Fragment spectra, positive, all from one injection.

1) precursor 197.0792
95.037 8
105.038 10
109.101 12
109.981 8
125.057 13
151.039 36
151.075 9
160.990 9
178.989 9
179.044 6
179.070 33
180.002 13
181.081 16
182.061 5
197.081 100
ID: Composition C10H13O4+; not identified further. A better scan would help confirm this. Retention 2.2 min.

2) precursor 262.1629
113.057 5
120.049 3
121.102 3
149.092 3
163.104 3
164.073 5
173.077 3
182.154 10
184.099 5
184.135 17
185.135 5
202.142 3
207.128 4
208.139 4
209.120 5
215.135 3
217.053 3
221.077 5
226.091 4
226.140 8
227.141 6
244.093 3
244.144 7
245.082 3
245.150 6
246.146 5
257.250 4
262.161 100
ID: Losses from the precursor: 2 H2O to 226.140, C2H4O2 to 202.142. Fragments with one fitting formula: 121.102 C9H13+. Retention 2.2 min.

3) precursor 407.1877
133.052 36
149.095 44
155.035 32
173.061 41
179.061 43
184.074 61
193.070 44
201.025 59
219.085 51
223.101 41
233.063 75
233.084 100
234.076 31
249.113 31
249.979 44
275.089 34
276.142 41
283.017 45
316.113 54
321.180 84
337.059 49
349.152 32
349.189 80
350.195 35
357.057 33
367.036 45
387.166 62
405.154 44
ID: Candidate ion formulas, none certain: C23H27N4OS+ (score 0.08, explains 77%). Retention 2.5 min.

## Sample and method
Source given for the study: environmental samples
Mass spectrometer: maXis
Sample metadata: material: soil swab near human cadaver; treatment: cadaver decomposition; method: reverse phase C18, positive ESI, maXis II; setting: semi-arid steppe facility
Study: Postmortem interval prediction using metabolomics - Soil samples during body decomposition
